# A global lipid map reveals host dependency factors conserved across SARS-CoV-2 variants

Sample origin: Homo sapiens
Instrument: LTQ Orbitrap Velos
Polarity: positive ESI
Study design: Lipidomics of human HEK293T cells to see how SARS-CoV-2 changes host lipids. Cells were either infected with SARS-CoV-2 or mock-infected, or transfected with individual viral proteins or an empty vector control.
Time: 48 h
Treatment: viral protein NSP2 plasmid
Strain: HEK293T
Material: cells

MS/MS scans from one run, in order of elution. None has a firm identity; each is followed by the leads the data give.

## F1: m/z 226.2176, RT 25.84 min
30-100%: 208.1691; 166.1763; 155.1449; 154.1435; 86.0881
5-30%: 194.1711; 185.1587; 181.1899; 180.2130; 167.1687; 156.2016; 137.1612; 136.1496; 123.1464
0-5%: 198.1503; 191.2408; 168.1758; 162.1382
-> Ion formula probably C14H28NO+. A better scan would help confirm this. Much of the strong signal is not assigned to this ion.

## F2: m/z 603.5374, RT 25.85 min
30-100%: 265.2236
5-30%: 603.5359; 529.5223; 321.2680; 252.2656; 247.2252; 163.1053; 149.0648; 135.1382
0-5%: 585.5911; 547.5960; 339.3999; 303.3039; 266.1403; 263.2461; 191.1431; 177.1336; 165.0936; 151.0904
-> Ion formula probably C39H71O4+. A better scan would help confirm this. Much of the strong signal is not assigned to this ion.

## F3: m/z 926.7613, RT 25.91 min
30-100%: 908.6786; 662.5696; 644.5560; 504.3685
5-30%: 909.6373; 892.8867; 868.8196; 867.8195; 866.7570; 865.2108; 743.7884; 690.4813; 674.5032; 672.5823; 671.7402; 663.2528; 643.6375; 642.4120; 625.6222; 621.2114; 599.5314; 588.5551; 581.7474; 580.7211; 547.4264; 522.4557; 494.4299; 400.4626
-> Ion formula probably C54H105NO8P+. This ion alone may not settle the call.

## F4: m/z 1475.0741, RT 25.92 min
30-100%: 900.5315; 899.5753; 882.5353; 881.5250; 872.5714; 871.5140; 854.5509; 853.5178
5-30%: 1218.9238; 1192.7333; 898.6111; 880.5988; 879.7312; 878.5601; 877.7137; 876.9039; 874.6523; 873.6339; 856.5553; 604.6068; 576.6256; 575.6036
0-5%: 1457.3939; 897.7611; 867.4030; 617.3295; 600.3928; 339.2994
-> Ion formula probably C81H154NO17P2+. A better scan would help confirm this. Much of the strong signal is not assigned to this ion.

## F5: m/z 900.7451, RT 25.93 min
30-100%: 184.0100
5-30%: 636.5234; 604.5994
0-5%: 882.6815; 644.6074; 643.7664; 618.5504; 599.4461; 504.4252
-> Ion formula probably C52H103NO8P+. A better scan would help confirm this.

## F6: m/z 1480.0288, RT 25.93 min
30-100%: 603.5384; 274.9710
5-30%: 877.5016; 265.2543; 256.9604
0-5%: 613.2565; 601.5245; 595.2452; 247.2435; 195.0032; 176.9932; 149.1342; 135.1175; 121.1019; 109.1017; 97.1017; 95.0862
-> C81H150NaO17P2+; most likely C81H150O17P2 as [M+Na]+. No structure assigned. Confidence 0.74.
Annotated peaks: 274.9710 C3H10NaO9P2+; 265.2543 C18H33O+; 256.9604 C3H8NaO8P2+; 135.1175 C10H15+

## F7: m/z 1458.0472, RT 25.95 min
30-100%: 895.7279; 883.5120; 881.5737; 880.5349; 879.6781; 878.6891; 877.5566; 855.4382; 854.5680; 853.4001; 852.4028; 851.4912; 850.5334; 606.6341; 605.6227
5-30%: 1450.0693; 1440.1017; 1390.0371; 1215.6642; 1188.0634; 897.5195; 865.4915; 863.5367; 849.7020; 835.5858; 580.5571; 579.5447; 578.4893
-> Ion formula probably C81H151O17P2+. This ion alone may not settle the call. Much of the strong signal is not assigned to this ion.

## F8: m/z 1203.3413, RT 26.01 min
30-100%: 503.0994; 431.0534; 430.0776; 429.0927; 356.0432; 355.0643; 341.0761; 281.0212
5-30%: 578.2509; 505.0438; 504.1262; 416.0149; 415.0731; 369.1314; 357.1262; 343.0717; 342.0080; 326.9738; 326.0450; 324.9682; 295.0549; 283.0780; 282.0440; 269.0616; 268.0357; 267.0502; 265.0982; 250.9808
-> Likely siloxane background ion. A better scan would help confirm this. Confidence 0.93.

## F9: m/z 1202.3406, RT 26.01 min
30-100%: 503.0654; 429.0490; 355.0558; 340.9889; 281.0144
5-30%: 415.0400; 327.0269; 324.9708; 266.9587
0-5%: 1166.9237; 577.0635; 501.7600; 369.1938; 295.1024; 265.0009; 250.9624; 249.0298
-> Likely siloxane background ion. A better scan would help confirm this. Confidence 0.93.

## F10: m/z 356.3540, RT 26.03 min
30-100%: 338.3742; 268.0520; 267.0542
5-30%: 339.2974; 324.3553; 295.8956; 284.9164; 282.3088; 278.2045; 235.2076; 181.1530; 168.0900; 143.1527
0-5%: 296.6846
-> Ion formula probably C22H46NO2+. Much of the strong signal is not assigned to this ion.

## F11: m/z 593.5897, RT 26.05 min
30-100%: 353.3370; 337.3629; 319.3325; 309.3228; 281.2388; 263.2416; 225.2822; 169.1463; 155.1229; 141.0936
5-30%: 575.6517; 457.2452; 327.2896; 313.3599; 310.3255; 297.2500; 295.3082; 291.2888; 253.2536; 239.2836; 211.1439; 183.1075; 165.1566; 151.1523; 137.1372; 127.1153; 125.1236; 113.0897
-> Ion formula probably C39H77O3+. This ion alone may not settle the call. Much of the strong signal is not assigned to this ion.

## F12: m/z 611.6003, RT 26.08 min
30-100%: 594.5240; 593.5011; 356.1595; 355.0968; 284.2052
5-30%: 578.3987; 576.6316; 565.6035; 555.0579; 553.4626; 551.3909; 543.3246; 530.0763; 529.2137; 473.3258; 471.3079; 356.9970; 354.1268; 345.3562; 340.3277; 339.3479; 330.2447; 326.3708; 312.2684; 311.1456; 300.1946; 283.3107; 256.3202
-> Ion formula probably C39H79O4+. A better scan would help confirm this. Much of the strong signal is not assigned to this ion.

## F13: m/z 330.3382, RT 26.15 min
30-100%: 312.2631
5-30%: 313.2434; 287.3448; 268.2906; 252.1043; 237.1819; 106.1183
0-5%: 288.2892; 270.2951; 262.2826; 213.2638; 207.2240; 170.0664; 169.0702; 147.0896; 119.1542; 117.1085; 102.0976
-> Ion formula probably C20H44NO2+. Much of the strong signal is not assigned to this ion.

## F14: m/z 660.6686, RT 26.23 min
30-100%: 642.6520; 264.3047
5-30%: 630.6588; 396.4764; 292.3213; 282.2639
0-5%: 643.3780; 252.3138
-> Ion formula probably C44H86NO2+.

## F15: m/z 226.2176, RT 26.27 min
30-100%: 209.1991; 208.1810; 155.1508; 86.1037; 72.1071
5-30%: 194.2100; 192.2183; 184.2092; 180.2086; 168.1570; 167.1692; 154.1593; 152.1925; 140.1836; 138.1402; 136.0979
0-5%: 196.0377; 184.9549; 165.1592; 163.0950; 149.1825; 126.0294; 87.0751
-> Ion formula probably C14H28NO+. A better scan would help confirm this. Much of the strong signal is not assigned to this ion.
